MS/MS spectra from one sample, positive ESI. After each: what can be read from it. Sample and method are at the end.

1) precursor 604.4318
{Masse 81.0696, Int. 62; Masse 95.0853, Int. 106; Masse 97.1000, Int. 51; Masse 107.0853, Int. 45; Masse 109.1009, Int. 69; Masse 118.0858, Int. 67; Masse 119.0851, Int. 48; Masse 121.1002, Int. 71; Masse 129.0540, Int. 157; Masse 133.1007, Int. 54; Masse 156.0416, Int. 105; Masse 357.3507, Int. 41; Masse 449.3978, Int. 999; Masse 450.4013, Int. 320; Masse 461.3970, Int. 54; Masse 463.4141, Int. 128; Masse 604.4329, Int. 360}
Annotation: Ion C32H63NO7P+, likely [M+H]+ of C32H62NO7P; structure open. Class: Glycerophospholipids. Retention time: 959 s.
Fragment ions: 81.0696 C6H9+; 95.0853 C7H11+; 97.1000 C7H13+; 107.0853 C8H11+; 109.1009 C8H13+; 118.0858 C5H12NO2+; 119.0851 C9H11+; 121.1002 C9H13+; 129.0540 C6H9O3+; 133.1007 C10H13+; 156.0416 C3H11NO4P+; 357.3507 C26H45+; 449.3978 C29H53O3+; 461.3970 C30H53O3+; 463.4141 C30H55O3+; 604.4329 C32H63NO7P+ (precursor)
Ranked candidates for C32H62NO7P [M+H]+: 0.18 CCCCCCCCCCCCCCCCC=CCCC=CCCCC(=O)OCC(O)COP(=O)(O)OCCNC (in silico); 0.82 other

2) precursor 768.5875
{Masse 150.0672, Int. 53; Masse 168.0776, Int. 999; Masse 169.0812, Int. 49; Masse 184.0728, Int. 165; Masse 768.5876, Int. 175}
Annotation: Likely the lipid LPC 36:4 (C44H82NO7P, [M+H]+). Retention time: 960 s.
Fragment ions: 168.0776 C5H15NO3P+; 184.0728 C5H15NO4P+; 768.5876 C44H83NO7P+ (precursor)

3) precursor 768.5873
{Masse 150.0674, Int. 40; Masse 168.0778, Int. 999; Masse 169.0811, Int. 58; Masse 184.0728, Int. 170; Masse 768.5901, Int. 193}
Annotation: Likely the lipid LPC 36:4 (C44H82NO7P, [M+H]+). Retention time: 961 s.
Fragment ions: 168.0778 C5H15NO3P+; 184.0728 C5H15NO4P+; 768.5901 C44H83NO7P+ (precursor)

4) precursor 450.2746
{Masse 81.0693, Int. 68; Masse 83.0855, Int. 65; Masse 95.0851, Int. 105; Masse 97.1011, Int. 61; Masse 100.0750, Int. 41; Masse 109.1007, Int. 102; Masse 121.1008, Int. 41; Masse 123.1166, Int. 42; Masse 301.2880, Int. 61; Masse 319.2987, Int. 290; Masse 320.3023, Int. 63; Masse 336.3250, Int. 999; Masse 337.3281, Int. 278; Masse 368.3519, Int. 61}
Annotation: By mass alone: 109.1007 C8H13+, 97.1011 C7H13+, 95.0851 C7H11+, 83.0855 C6H11+, 81.0693 C6H9+. No formula scored well. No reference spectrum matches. Retention time: 964 s.

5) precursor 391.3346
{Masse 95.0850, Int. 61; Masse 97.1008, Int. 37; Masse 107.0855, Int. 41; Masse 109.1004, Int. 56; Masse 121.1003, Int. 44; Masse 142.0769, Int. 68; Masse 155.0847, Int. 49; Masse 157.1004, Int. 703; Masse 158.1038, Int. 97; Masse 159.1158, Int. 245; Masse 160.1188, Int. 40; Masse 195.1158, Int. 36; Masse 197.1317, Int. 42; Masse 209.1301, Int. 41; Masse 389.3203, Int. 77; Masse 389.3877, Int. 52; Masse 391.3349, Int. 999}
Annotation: Ion formula probably C29H43+. This ion alone may not settle the call. Retention time: 969 s.
Fragment ions: 95.0850 C7H11+; 97.1008 C7H13+; 107.0855 C8H11+; 109.1004 C8H13+; 121.1003 C9H13+; 155.0847 C12H11+; 157.1004 C12H13+; 159.1158 C12H15+; 195.1158 C15H15+; 197.1317 C15H17+; 391.3349 C29H43+ (precursor)

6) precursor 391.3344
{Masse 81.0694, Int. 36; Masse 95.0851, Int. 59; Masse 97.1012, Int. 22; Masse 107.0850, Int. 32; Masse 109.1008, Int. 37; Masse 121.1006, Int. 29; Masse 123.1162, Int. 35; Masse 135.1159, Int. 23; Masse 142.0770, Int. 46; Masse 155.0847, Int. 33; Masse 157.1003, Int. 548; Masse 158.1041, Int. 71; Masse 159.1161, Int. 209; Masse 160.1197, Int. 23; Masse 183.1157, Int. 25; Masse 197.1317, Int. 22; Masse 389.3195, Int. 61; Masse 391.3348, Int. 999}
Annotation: Ion formula probably C29H43+. This ion alone may not settle the call. Retention time: 971 s.
Fragment ions: 81.0694 C6H9+; 95.0851 C7H11+; 97.1012 C7H13+; 107.0850 C8H11+; 109.1008 C8H13+; 121.1006 C9H13+; 123.1162 C9H15+; 135.1159 C10H15+; 155.0847 C12H11+; 157.1003 C12H13+; 159.1161 C12H15+; 183.1157 C14H15+; 197.1317 C15H17+; 391.3348 C29H43+ (precursor)

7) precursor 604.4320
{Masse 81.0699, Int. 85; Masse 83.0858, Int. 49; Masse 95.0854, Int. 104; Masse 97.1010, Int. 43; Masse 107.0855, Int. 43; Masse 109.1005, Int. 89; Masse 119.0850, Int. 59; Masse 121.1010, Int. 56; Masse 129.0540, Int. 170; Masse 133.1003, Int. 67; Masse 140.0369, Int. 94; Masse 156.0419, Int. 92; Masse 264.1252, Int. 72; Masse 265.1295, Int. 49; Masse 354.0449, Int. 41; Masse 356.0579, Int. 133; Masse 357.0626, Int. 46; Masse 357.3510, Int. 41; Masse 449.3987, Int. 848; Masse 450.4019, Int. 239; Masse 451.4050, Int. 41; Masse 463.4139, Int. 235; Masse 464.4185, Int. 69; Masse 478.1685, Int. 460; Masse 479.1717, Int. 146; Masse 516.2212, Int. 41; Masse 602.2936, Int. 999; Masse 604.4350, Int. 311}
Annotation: Ion formula probably C32H63NO7P+. A better scan would help confirm this. Retention time: 978 s.

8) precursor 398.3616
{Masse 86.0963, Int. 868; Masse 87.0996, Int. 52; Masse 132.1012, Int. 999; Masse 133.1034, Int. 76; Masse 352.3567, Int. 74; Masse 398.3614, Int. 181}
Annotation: Tentatively 4-methyl-2-(octadecanoylamino)pentanoic acid, CCCCCCCCCCCCCCCCCC(=O)NC(CC(C)C)C(=O)O or a related isomer (C24H47NO3, [M+H]+). Class: Carboxylic acids and derivatives. Retention time: 981 s.
Fragment ions: 86.0963 C5H12N+; 132.1012 C6H14NO2+; 352.3567 C23H46NO+ (CH2O2 lost); 398.3614 C24H48NO3+ (precursor)
Ranked candidates for C24H47NO3 [M+H]+: 0.37 4-methyl-2-(octadecanoylamino)pentanoic acid, CCCCCCCCCCCCCCCCCC(=O)NC(CC(C)C)C(=O)O; 0.05 3-methyl-2-(octadecanoylamino)pentanoic acid, CCCCCCCCCCCCCCCCCC(=O)NC(C(=O)O)C(C)CC; 0.58 other

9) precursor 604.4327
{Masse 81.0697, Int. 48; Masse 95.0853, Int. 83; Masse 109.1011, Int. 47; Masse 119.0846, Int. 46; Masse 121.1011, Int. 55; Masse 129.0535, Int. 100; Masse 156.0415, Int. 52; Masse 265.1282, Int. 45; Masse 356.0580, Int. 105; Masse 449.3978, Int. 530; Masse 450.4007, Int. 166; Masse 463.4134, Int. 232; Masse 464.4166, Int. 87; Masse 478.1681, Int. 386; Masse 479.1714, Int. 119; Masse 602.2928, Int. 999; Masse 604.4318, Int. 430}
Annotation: Ion formula probably C32H63NO7P+. A better scan would help confirm this. Retention time: 981 s.

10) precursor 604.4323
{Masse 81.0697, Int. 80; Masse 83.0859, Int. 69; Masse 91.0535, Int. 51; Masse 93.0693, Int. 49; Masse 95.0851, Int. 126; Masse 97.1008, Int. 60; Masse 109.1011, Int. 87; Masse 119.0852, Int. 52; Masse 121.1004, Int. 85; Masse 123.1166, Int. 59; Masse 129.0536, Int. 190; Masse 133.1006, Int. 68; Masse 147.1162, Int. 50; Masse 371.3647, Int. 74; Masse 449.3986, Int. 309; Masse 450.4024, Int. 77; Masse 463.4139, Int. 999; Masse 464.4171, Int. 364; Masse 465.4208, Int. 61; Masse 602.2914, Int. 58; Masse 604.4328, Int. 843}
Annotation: Ion formula probably C32H63NO7P+. Class: Glycerophospholipids. Retention time: 992 s.
Fragment ions: 81.0697 C6H9+; 83.0859 C6H11+; 91.0535 C7H7+; 93.0693 C7H9+; 95.0851 C7H11+; 97.1008 C7H13+; 109.1011 C8H13+; 119.0852 C9H11+; 121.1004 C9H13+; 123.1166 C9H15+; 129.0536 C6H9O3+; 133.1006 C10H13+; 147.1162 C11H15+; 371.3647 C27H47+; 449.3986 C29H53O3+; 463.4139 C30H55O3+; 604.4328 C32H63NO7P+ (precursor)

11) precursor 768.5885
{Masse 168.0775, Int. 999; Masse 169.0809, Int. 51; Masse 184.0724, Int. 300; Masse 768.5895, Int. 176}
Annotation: Likely the lipid LPC 36:4 (C44H82NO7P, [M+H]+). Retention time: 992 s.
Fragment ions: 168.0775 C5H15NO3P+; 184.0724 C5H15NO4P+; 768.5895 C44H83NO7P+ (precursor)

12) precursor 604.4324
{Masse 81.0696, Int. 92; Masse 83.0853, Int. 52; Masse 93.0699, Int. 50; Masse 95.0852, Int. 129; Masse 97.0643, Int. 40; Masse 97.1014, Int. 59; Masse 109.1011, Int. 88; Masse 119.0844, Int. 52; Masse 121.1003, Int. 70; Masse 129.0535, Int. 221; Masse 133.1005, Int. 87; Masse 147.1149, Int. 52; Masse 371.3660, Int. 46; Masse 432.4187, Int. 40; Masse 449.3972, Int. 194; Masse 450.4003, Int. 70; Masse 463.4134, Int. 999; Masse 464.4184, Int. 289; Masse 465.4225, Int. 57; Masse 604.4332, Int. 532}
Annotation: Ion formula probably C32H63NO7P+. Class: Glycerophospholipids. Retention time: 993 s.
Fragment ions: 81.0696 C6H9+; 83.0853 C6H11+; 93.0699 C7H9+; 95.0852 C7H11+; 97.0643 C6H9O+; 97.1014 C7H13+; 109.1011 C8H13+; 119.0844 C9H11+; 121.1003 C9H13+; 129.0535 C6H9O3+; 133.1005 C10H13+; 371.3660 C27H47+; 432.4187 C29H54NO+; 449.3972 C29H53O3+; 463.4134 C30H55O3+; 604.4332 C32H63NO7P+ (precursor)

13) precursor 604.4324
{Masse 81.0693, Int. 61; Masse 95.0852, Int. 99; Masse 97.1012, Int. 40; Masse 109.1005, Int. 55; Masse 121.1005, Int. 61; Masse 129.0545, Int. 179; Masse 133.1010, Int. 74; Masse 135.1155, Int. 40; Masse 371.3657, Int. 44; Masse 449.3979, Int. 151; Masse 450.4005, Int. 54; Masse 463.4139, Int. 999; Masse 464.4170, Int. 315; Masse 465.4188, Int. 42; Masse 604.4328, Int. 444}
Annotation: Ion formula probably C32H63NO7P+. Class: Glycerophospholipids. Retention time: 995 s.
Fragment ions: 81.0693 C6H9+; 95.0852 C7H11+; 97.1012 C7H13+; 109.1005 C8H13+; 121.1005 C9H13+; 129.0545 C6H9O3+; 133.1010 C10H13+; 135.1155 C10H15+; 371.3657 C27H47+; 449.3979 C29H53O3+; 463.4139 C30H55O3+; 604.4328 C32H63NO7P+ (precursor)

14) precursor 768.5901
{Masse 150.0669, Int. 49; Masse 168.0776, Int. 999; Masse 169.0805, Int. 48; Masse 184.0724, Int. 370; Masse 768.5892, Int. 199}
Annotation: Likely the lipid LPC 36:4 (C44H82NO7P, [M+H]+). Retention time: 995 s.
Fragment ions: 168.0776 C5H15NO3P+; 184.0724 C5H15NO4P+; 768.5892 C44H83NO7P+ (precursor)

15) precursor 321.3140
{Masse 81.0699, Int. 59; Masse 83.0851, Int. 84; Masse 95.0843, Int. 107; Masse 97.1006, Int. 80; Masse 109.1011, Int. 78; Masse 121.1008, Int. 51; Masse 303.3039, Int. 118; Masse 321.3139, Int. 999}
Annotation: The ion is C22H41O+. Retention time: 1009 s.
Fragment ions: 81.0699 C6H9+; 83.0851 C6H11+; 95.0843 C7H11+; 97.1006 C7H13+; 109.1011 C8H13+; 121.1008 C9H13+; 303.3039 C22H39+ (H2O lost); 321.3139 C22H41O+ (precursor)

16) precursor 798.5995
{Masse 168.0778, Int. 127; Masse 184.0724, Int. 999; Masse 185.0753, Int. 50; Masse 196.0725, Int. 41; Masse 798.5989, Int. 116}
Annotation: Ion formula probably C45H85NO8P+. Class: Glycerophospholipids. Retention time: 1036 s.
Fragment ions: 168.0778 C5H15NO3P+; 184.0724 C5H15NO4P+; 196.0725 C6H15NO4P+; 798.5989 C45H85NO8P+ (precursor)

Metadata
Sample origin: Lamellodysidea (sponge)
Sample: method: C18 reversed phase, positive ESI, Bruker ImpactII Qq-TOF; setting: Solomon Islands; extract: dichloromethane-methanol (1:1); material: frozen sponge tissue
Study: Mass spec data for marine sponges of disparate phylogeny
